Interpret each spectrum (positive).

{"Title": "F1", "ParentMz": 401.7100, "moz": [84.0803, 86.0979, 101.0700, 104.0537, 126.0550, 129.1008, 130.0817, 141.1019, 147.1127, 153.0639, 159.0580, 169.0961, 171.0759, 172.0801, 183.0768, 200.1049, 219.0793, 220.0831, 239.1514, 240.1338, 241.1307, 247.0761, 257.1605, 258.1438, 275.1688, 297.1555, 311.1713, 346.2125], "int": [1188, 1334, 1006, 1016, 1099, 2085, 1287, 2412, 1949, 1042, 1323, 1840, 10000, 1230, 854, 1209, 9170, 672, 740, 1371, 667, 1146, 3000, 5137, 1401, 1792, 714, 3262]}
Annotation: Small ions: 101.0700 C4H9N2O+, 84.0803 C5H10N+. No confident formula. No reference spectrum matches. Retention 2.9 min.

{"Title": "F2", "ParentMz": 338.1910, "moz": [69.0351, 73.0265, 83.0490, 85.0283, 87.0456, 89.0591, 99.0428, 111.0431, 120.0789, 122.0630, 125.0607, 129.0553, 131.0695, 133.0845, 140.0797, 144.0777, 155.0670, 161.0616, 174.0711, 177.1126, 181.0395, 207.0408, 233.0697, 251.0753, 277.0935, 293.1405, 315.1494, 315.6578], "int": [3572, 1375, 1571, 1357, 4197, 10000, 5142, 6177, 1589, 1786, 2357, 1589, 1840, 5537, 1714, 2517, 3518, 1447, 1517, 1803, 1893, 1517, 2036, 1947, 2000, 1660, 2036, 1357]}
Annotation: Small ions: 125.0607 C7H9O2+, 89.0591 C4H9O2+, 85.0283 C4H5O2+. Possible markers: 89.0591 (polyethylene glycol unit). No confident formula. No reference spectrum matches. Retention 3.9 min.

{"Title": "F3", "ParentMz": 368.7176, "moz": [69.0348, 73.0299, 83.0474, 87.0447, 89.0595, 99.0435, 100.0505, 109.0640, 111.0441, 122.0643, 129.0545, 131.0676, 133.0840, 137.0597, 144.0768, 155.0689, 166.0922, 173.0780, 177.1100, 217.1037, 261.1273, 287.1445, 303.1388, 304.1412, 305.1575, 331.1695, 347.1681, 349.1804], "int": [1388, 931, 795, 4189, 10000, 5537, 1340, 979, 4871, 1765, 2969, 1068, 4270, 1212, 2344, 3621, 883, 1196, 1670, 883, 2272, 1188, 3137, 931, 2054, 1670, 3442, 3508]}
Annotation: Small ions: 89.0595 C4H9O2+, 87.0447 C4H7O2+, 69.0348 C4H5O+. Possible markers: 89.0595 (polyethylene glycol unit). No confident formula. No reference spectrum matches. Retention 4.0 min.

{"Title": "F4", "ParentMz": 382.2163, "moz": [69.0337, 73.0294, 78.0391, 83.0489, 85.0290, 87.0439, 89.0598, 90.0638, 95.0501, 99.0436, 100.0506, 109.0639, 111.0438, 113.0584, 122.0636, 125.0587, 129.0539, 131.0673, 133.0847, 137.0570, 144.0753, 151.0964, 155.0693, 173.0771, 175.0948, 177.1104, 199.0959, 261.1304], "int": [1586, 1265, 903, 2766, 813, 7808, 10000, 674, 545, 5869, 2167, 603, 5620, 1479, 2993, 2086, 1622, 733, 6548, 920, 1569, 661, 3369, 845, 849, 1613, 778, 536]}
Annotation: Small ions: 95.0501 C6H7O+, 89.0598 C4H9O2+, 87.0439 C4H7O2+, 85.0290 C4H5O2+, 73.0294 C3H5O2+. Possible markers: 89.0598 (polyethylene glycol unit). No confident formula. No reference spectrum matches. Retention 4.1 min.

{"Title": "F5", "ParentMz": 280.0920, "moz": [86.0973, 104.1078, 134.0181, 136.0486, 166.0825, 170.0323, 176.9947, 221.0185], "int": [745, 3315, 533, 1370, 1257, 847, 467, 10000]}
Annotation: Likely Glycero-3-phosphocholine, C[N+](C)(C)CCOP(=O)([O-])OCC(O)CO (C8H20NO6P, [M+Na]+). Likely class: Glycerophospholipids. Retention 0.2 min.
Peak assignments: m/z 86.0973 C5H12N+; m/z 104.1078 C5H14NO+ choline; m/z 221.0185 C5H11NaO6P+
Possible structures for C8H20NO6P [M+Na]+ (probability): Glycero-3-phosphocholine, C[N+](C)(C)CCOP(=O)([O-])OCC(O)CO, p=84%; beta-glycerylphosphocholine, C[N+](C)(C)CCOP(=O)([O-])OC(CO)CO, p=7%; something else, p=9%

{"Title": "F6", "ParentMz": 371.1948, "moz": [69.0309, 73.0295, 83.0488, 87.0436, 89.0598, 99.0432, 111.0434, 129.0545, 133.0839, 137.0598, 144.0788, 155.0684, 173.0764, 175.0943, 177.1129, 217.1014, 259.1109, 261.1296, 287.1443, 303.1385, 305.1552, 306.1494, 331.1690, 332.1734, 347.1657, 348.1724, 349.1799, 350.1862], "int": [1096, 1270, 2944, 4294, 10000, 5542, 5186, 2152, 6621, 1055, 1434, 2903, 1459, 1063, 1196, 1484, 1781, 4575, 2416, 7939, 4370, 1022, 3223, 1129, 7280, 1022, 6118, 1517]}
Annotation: Small ions: 89.0598 C4H9O2+, 87.0436 C4H7O2+, 73.0295 C3H5O2+. Possible markers: 89.0598 (polyethylene glycol unit). No confident formula. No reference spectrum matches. Retention 4.0 min.

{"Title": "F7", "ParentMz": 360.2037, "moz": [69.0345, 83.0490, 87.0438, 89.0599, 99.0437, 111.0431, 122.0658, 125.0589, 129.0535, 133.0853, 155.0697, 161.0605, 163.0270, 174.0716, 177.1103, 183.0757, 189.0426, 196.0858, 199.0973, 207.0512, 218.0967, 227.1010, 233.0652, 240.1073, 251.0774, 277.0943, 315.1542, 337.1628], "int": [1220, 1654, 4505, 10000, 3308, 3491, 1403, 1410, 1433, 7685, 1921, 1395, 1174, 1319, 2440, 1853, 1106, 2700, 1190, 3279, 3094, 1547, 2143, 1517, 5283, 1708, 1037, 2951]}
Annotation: Small ions: 89.0599 C4H9O2+, 87.0438 C4H7O2+, 69.0345 C4H5O+. Possible markers: 89.0599 (polyethylene glycol unit). No confident formula. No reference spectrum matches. Retention 4.0 min.

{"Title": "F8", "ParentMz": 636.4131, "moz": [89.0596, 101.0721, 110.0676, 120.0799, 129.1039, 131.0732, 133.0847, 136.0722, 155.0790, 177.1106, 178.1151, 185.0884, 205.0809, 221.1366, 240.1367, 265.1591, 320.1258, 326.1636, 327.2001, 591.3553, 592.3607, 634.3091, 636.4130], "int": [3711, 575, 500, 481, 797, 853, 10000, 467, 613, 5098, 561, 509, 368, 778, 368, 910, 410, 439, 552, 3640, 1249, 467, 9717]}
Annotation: C28H62NO14+; most likely C28H58O14 as [M+NH4]+. No structure assigned. Retention 3.9 min.
Peak assignments: m/z 89.0596 C4H9O2+; m/z 133.0847 C6H13O3+; m/z 177.1106 C8H17O4+; m/z 221.1366 C10H21O5+; m/z 265.1591 C19H21O+; m/z 327.2001 C14H31O8+; m/z 591.3553 C26H55O14+; m/z 636.4130 C28H62NO14+ precursor
Possible structures for C28H58O14 [M+NH4]+ (probability): CCOCCOCCOCCOCCOCCOCCOCCOCCOCCOCCOCCOCCOCCO, p=44%; something else, p=56%

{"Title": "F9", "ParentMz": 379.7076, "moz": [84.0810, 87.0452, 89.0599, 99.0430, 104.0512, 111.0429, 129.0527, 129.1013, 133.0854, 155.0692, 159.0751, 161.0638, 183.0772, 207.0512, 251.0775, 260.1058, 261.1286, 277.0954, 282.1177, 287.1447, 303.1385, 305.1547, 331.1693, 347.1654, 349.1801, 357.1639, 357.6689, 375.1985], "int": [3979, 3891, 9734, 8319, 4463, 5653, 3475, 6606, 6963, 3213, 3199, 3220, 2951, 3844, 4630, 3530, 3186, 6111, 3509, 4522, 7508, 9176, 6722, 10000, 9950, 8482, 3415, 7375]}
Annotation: Small ions: 89.0599 C4H9O2+, 87.0452 C4H7O2+, 84.0810 C5H10N+. Possible markers: 89.0599 (polyethylene glycol unit), 84.0810 (lysine or pipecolate immonium). No confident formula. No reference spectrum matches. Retention 4.0 min.

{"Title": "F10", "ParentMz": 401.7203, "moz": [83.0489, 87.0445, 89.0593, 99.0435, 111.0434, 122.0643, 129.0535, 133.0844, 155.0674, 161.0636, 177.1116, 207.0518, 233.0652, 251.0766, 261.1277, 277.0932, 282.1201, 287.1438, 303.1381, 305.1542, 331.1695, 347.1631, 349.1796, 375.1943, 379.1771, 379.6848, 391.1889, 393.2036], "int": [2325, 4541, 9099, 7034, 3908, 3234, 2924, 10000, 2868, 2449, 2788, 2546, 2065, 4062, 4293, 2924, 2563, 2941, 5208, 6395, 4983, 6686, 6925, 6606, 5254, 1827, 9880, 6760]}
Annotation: Small ions: 89.0593 C4H9O2+, 87.0445 C4H7O2+. Possible markers: 89.0593 (polyethylene glycol unit). No confident formula. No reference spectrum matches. Retention 4.1 min.

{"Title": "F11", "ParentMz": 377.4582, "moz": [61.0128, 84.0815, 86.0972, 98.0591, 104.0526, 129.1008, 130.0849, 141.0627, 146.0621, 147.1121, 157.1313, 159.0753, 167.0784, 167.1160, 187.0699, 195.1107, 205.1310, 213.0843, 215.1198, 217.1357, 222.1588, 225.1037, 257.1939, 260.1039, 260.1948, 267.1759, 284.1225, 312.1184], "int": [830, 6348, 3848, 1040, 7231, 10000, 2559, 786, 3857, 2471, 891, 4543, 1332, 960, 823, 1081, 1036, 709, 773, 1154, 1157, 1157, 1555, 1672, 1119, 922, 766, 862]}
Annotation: Small ions: 86.0972 C5H12N+, 84.0815 C5H10N+. Possible markers: 86.0972 (leucine or isoleucine immonium), 84.0815 (lysine or pipecolate immonium). No confident formula. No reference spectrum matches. Retention 3.9 min.

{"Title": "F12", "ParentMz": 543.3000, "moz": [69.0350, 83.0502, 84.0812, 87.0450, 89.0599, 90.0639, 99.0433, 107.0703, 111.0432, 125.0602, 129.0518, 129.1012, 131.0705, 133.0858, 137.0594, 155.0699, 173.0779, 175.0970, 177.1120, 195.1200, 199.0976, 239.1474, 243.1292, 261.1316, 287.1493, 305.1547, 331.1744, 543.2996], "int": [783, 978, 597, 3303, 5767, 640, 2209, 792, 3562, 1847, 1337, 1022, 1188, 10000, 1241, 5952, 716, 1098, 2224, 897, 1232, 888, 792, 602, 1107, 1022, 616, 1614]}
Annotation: Small ions: 89.0599 C4H9O2+, 87.0450 C4H7O2+, 84.0812 C5H10N+, 83.0502 C5H7O+. Possible markers: 89.0599 (polyethylene glycol unit). No confident formula. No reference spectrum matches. Retention 3.6 min.

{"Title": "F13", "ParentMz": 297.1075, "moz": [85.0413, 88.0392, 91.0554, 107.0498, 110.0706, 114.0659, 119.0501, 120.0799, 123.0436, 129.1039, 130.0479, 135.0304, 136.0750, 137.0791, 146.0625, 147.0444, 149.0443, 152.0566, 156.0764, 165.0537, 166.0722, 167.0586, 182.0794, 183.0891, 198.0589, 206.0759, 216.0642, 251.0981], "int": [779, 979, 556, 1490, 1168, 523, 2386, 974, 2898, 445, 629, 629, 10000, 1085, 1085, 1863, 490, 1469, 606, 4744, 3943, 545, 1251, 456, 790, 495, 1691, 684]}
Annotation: [M+H]+ of C13H16N2O6; a weak lead is Aspartyltyrosine, NC(CC(=O)O)C(=O)NC(Cc1ccc(O)cc1)C(=O)O or something close to it. Retention 0.4 min.
Peak assignments: m/z 88.0392 C3H6NO2+; m/z 91.0554 C7H7+; m/z 107.0498 C7H7O+; m/z 119.0501 C8H7O+; m/z 120.0799 C8H10N+; m/z 123.0436 C7H7O2+; m/z 136.0750 C8H10NO+; m/z 147.0444 C9H7O2+; m/z 149.0443 C5H9O5+; m/z 165.0537 C9H9O3+; m/z 166.0722 C5H12NO5+; m/z 182.0794 C9H12NO3+; m/z 216.0642 C12H10NO3+
Possible structures for C13H16N2O6 [M+H]+ (probability): Aspartyltyrosine, NC(CC(=O)O)C(=O)NC(Cc1ccc(O)cc1)C(=O)O, p=39%; NC(CC(=O)NC(Cc1ccc(O)cc1)C(=O)O)C(=O)O, p=30%; something else, p=31%

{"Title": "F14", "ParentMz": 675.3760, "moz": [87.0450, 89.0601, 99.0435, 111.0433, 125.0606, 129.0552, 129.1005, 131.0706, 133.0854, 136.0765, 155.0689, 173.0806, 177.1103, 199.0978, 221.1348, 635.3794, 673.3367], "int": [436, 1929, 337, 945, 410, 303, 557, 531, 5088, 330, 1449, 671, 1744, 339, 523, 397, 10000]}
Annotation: The ion is C30H59O16+. Another ion of the same compound would help confirm this. Retention 3.9 min.
Peak assignments: m/z 87.0450 C4H7O2+; m/z 89.0601 C4H9O2+; m/z 111.0433 C6H7O2+; m/z 125.0606 C7H9O2+; m/z 131.0706 C6H11O3+; m/z 133.0854 C6H13O3+; m/z 155.0689 C8H11O3+; m/z 173.0806 C8H13O4+; m/z 177.1103 C8H17O4+

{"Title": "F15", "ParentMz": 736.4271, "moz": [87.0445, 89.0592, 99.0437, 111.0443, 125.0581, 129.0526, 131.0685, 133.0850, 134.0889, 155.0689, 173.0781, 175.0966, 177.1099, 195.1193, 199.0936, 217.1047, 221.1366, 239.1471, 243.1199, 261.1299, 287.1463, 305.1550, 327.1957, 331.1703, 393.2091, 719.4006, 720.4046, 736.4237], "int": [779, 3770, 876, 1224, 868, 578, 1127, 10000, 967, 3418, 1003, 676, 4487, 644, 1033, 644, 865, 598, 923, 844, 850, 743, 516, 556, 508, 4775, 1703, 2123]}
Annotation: Tentative composition C32H66NO17+. Retention 4.0 min.
Peak assignments: m/z 87.0445 C4H7O2+; m/z 89.0592 C4H9O2+; m/z 99.0437 C5H7O2+; m/z 111.0443 C6H7O2+; m/z 125.0581 C7H9O2+; m/z 131.0685 C6H11O3+; m/z 133.0850 C6H13O3+; m/z 155.0689 C8H11O3+; m/z 175.0966 C8H15O4+; m/z 177.1099 C8H17O4+; m/z 217.1047 C10H17O5+; m/z 221.1366 C10H21O5+; m/z 239.1471 C10H23O6+; m/z 243.1199 C12H19O5+; m/z 287.1463 C14H23O6+; m/z 305.1550 C21H21O2+; m/z 327.1957 C21H27O3+; m/z 331.1703 C23H23O2+; m/z 393.2091 C18H33O9+; m/z 719.4006 C32H63O17+; m/z 736.4237 C32H66NO17+ precursor

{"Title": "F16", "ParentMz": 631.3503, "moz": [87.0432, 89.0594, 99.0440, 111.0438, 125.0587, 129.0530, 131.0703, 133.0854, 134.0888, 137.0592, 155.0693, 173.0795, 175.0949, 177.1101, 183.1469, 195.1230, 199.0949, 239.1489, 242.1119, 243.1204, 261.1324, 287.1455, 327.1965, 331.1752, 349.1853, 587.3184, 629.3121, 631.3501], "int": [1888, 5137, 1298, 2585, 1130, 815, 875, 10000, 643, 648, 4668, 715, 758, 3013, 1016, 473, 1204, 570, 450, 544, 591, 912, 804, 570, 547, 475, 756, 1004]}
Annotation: C28H55O15+; most likely C28H54O15 as [M+H]+. No structure assigned. Retention 3.8 min.
Peak assignments: m/z 87.0432 C4H7O2+; m/z 89.0594 C4H9O2+; m/z 99.0440 C5H7O2+; m/z 111.0438 C6H7O2+; m/z 125.0587 C7H9O2+; m/z 129.0530 C6H9O3+; m/z 131.0703 C6H11O3+; m/z 133.0854 C6H13O3+; m/z 137.0592 C8H9O2+; m/z 155.0693 C8H11O3+; m/z 173.0795 C8H13O4+; m/z 175.0949 C8H15O4+; m/z 177.1101 C8H17O4+; m/z 195.1230 C8H19O5+; m/z 199.0949 C10H15O4+; m/z 239.1489 C10H23O6+; m/z 243.1204 C12H19O5+; m/z 261.1324 C12H21O6+; m/z 287.1455 C14H23O6+; m/z 327.1965 C21H27O3+; m/z 331.1752 C16H27O7+; m/z 349.1853 C16H29O8+; m/z 631.3501 C28H55O15+ precursor
Possible structures for C28H54O15 [M+H]+ (probability): OCCOCCOCCOCCOCCOCCOC1COC2C(OCCOCCOCCOCCOCCO)COC12 (in silico), p=5%; O=C(O)CCCCC(=O)OCCOCCOCCOCCOCCOCCOCCOCCOCCOCCOCCO, p=4%; O=C(CCCCC(=O)OCCOCCOCCOCCOCCOCCO)OCCOCCOCCOCCOCCO (in silico), p=3%; something else, p=88%

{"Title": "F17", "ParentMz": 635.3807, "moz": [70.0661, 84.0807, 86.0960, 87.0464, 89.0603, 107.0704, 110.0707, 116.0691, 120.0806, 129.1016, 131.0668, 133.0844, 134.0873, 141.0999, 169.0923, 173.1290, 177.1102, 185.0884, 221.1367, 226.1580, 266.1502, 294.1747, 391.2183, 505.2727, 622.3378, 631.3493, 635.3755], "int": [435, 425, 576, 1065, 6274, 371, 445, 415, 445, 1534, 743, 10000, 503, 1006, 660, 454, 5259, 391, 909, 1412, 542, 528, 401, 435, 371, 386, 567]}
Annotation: Small ions: 89.0603 C4H9O2+, 86.0960 C5H12N+. Possible markers: 89.0603 (polyethylene glycol unit). No confident formula. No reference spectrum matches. Retention 4.0 min.

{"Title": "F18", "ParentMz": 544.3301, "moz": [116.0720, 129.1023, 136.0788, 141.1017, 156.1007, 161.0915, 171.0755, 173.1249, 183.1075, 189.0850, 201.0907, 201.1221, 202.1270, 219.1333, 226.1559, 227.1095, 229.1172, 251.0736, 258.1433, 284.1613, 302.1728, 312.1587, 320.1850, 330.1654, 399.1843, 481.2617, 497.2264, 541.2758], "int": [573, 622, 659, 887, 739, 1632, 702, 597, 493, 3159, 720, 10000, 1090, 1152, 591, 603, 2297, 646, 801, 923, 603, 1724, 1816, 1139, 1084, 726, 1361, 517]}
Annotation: Tentative composition C24H50NO12+. Another ion of the same compound would help confirm this. Much of the strong signal is not assigned to this ion. Retention 3.6 min.

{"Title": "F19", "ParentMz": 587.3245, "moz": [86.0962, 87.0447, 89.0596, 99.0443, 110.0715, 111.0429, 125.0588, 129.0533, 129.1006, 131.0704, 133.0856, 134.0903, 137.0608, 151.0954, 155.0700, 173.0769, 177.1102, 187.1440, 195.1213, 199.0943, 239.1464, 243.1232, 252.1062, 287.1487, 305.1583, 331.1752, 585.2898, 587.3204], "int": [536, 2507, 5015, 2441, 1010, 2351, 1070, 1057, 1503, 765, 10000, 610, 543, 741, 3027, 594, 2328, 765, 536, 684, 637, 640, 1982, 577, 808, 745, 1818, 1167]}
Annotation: Small ions: 89.0596 C4H9O2+, 87.0447 C4H7O2+, 86.0962 C5H12N+. Possible markers: 89.0596 (polyethylene glycol unit). No confident formula. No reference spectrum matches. Retention 3.8 min.

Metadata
Source given for the study: food metagenome
MS platform: maXis
This injection: extract: ethanol-water; material: food; method: C18 reverse phase, positive ESI, maXis Impact HD
Dataset: GFOP - Food - Plate1-26;28
